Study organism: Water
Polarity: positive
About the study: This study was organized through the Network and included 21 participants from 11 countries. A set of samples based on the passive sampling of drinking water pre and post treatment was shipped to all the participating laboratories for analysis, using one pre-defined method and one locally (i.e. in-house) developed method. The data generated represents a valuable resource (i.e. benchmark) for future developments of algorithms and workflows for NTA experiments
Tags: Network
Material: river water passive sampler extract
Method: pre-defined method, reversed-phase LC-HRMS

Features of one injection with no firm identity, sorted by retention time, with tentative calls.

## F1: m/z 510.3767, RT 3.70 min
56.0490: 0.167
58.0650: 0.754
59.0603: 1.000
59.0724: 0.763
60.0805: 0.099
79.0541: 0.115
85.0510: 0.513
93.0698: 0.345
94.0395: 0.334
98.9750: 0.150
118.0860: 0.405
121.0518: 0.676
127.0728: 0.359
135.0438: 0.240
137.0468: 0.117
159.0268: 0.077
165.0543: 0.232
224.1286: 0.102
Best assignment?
By mass alone: 118.0860 C5H12NO2+, 93.0698 C7H9+, 79.0541 C6H7+, 60.0805 C3H10N+, 59.0603 C2H7N2+, 58.0650 C3H8N+.

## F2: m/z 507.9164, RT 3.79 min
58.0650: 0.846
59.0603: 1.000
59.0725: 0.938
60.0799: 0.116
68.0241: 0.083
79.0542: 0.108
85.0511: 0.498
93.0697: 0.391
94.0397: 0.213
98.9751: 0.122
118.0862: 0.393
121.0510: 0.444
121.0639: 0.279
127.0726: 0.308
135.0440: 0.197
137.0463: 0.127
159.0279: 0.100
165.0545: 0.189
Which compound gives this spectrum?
By mass alone: 137.0463 C5H5N4O+, 118.0862 C5H12NO2+, 94.0397 C4H4N3+, 93.0697 C7H9+, 79.0542 C6H7+, 68.0241 C2H2N3+, 59.0603 C2H7N2+, 58.0650 C3H8N+.

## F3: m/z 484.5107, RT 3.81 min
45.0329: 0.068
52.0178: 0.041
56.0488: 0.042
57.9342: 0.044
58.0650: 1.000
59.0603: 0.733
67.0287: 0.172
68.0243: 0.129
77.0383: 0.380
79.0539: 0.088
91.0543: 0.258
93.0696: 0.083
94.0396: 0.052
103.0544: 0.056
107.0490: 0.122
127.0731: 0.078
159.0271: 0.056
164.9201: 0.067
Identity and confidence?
By mass alone: 107.0490 C7H7O+, 103.0544 C8H7+, 94.0396 C4H4N3+, 93.0696 C7H9+, 91.0543 C7H7+, 79.0539 C6H7+, 77.0383 C6H5+, 68.0243 C2H2N3+, 67.0287 C3H3N2+, 59.0603 C2H7N2+, 58.0650 C3H8N+. Often a marker: 91.0543 (benzyl or tropylium); isomers are possible.
